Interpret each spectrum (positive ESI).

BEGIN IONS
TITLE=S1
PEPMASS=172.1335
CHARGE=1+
99.0806 100 C6H11O+
74.0604 72 C3H8NO+
100.1122 62 C6H14N+
142.1468 18
58.0657 17 C3H8N+
148.9772 14
130.9670 9
128.1438 8 C8H18N+
172.1337 7 C9H18NO2+ (precursor)
114.0917 7 C6H12NO+
72.0811 5 C4H10N+
126.0919 5 C7H12NO+
101.1156 5
100.0839 5
71.0495 5 C4H7O+
111.0807 5 C7H11O+
END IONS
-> C9H18NO2+; most likely C9H17NO2 as [M+H]+. No structure assigned. Estimated probability 0.86. RT 2.2 min.

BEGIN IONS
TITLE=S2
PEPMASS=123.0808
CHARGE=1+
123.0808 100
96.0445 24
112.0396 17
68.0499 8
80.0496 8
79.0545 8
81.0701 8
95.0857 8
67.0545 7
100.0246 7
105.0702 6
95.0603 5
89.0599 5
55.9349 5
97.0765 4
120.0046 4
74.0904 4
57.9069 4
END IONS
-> Ion formula C8H11O+; adduct and structure open. Possibly formed in the source. RT 1.8 min.

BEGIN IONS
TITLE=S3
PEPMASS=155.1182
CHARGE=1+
58.0657 100 C3H8N+
128.1074 20 C7H14NO+
113.9640 14
110.0717 7
72.9375 7
97.0650 6 C6H9O+
51.9406 5
95.0856 5 C7H11+
81.0702 4 C6H9+
126.9560 4
END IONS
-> C8H15N2O+; most likely C8H14N2O as [M+H]+. No structure assigned. Estimated probability 0.79. RT 2.0 min.
Chance of each structure for C8H14N2O [M+H]+: N-(2-cyanopropan-2-yl)-2-methylpropanamide, CC(C)C(=O)NC(C)(C)C#N (9%); N-(1-cyanopropyl)butanamide, CCCC(=O)NC(C#N)CC (7%); N-(1-cyanopropyl)-2-methylpropanamide, CCC(C#N)NC(=O)C(C)C (6%); other (78%)

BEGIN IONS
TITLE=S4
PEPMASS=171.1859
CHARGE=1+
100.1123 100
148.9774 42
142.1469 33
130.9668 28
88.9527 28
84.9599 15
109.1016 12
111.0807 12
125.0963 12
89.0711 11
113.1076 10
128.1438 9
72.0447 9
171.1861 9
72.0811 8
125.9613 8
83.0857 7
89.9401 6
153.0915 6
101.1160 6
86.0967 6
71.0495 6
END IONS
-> C10H23N2+; most likely C10H22N2 as [M+H]+. No structure assigned. Much of the strong signal is not assigned to this ion. RT 1.9 min.

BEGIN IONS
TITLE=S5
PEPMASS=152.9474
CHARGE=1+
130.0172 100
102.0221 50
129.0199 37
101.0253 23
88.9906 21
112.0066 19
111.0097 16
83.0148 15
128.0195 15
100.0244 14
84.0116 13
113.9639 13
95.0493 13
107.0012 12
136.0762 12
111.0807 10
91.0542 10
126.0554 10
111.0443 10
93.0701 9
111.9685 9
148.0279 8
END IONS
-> Unknown. RT 1.8 min.

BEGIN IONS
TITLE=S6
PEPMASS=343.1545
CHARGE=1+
163.0756 100 C10H11O2+
105.0337 78 C7H5O+
89.0599 31
164.0794 11
133.0866 9
327.2015 8
87.0444 7 C4H7O2+
80.9482 5
247.7879 4
310.0316 4
END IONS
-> [M+H]+ of C20H22O5; best candidate, uncertain: Di(propylene glycol) dibenzoate, CC(COCC(C)OC(=O)c1ccccc1)OC(=O)c1ccccc1. Likely class: Benzene and substituted derivatives. Estimated probability 0.59. RT 2.2 min.
Chance of each structure for C20H22O5 [M+H]+: Di(propylene glycol) dibenzoate, CC(COCC(C)OC(=O)c1ccccc1)OC(=O)c1ccccc1 (59%); 2-(2-benzoyloxypropoxy)propyl benzoate, CC(COC(=O)c1ccccc1)OCC(C)OC(=O)c1ccccc1 (11%); 3-(3-benzoyloxypropoxy)propyl benzoate, O=C(OCCCOCCCOC(=O)c1ccccc1)c1ccccc1 (10%); 2-(1-benzoyloxypropan-2-yloxy)propyl benzoate, CC(COC(=O)c1ccccc1)OC(C)COC(=O)c1ccccc1 (9%); other (11%)

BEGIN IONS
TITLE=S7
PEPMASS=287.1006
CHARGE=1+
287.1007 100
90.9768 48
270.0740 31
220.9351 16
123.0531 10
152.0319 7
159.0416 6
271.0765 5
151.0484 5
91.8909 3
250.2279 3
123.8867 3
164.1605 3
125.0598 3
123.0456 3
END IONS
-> Best structure, with high confidence: Phenylacetylglutamine, NC(=O)CCC(NC(=O)Cc1ccccc1)C(=O)O (C13H16N2O4, [M+Na]+). RT 2.1 min.

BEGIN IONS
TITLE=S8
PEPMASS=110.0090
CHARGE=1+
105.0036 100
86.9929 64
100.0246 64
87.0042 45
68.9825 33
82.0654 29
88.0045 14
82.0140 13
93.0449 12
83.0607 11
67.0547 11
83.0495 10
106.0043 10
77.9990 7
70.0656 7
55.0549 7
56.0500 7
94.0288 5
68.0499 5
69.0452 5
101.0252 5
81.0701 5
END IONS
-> Reads as magnesium adduct ion (MgC3H4NO2+). Estimated probability 0.79. RT 1.8 min.

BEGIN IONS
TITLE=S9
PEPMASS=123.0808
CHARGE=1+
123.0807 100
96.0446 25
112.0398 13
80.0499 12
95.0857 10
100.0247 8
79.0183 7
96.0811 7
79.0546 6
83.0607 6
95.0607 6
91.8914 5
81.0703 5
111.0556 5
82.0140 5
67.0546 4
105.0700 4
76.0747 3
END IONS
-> Ion formula C8H11O+; adduct and structure open. Possibly formed in the source. RT 2.2 min.

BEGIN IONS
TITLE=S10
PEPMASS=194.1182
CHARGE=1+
194.1182 100 C11H16NO2+ (precursor)
135.0444 53 C8H7O2+
89.0599 27
58.0657 14 C3H8N+
133.0864 7
73.0288 5 C3H5O2+
172.9780 5
136.0481 4
59.0497 4 C3H7O+
130.0172 3
131.9514 3
107.0495 3 C7H7O+
121.1016 3 C9H13+
149.9616 3
151.0973 2
167.0822 2
145.0528 2
59.0691 2
170.9735 2
END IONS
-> Best ion formula, uncertain: C11H16NO2+. Estimated probability 0.66. RT 2.1 min.
Chance of each structure for C11H16NO2 [M]+: (3-carboxyphenyl)methyl-trimethylazanium, C[N+](C)(C)Cc1cccc(C(=O)O)c1 (40%); (4-carboxyphenyl)methyl-trimethylazanium, C[N+](C)(C)Cc1ccc(C(=O)O)cc1 (5%); other (55%)

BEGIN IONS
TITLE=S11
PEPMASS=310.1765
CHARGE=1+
130.0503 100 C5H8NO3+
265.1186 23 C13H17N2O4+
129.0662 17 C5H9N2O2+
136.0761 16 C8H10NO+
147.0768 12 C5H11N2O3+
84.0446 10 C4H6NO+
91.0542 8 C7H7+
248.0919 6
131.0537 5
END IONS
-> Best ion formula, uncertain: C15H24N3O4+. Likely class: Carboxylic acids and derivatives. Estimated probability 0.89. RT 2.1 min.

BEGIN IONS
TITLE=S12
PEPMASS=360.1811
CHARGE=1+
163.0756 100 C10H11O2+
105.0337 28 C7H5O+
224.0297 15
164.0791 8
END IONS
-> [M+NH4]+ of C20H22O5; best candidate, uncertain: Di(propylene glycol) dibenzoate, CC(COCC(C)OC(=O)c1ccccc1)OC(=O)c1ccccc1. Likely class: Benzene and substituted derivatives. Estimated probability 0.54. RT 1.9 min.
Chance of each structure for C20H22O5 [M+NH4]+: Di(propylene glycol) dibenzoate, CC(COCC(C)OC(=O)c1ccccc1)OC(=O)c1ccccc1 (54%); 2-(2-benzoyloxypropoxy)propyl benzoate, CC(COC(=O)c1ccccc1)OCC(C)OC(=O)c1ccccc1 (14%); 2-(1-benzoyloxypropan-2-yloxy)propyl benzoate, CC(COC(=O)c1ccccc1)OC(C)COC(=O)c1ccccc1 (6%); 3-(3-benzoyloxypropoxy)propyl benzoate, O=C(OCCCOCCCOC(=O)c1ccccc1)c1ccccc1 (4%); other (22%)

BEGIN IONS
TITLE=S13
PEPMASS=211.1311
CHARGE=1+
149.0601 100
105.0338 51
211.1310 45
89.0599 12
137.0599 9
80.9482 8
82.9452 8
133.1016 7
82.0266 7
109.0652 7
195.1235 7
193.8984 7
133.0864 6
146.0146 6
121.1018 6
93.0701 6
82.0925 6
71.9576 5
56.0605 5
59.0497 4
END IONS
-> Best ion formula, uncertain: C10H20NaO3+. This scan alone may not settle the call. RT 2.0 min.

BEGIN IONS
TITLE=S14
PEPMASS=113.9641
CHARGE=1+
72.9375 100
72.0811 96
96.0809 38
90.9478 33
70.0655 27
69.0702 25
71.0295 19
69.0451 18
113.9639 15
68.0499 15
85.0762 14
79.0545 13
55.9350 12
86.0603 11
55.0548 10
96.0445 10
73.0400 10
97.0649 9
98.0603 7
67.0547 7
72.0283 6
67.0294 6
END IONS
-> Reads as iron adduct ion (FeC2H4NO+). This scan alone may not settle the call. Estimated probability 0.95. RT 1.9 min.

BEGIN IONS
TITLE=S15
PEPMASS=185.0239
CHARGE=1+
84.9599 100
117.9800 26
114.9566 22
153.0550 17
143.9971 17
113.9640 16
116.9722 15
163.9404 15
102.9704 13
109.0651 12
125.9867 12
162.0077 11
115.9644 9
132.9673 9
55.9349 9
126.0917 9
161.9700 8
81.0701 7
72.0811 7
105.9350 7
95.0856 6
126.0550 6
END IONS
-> Reads as inorganic or metal-containing ion. This scan alone may not settle the call. Estimated probability 0.78. RT 2.0 min.

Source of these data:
Sample origin: Homo sapiens
Mass spectrometer: Q Exactive
Study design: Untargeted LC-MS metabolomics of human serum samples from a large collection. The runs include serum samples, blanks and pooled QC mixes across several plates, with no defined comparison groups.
This injection: material: serum
Title: U19 T1000 Serum Untargeted Metabolomics
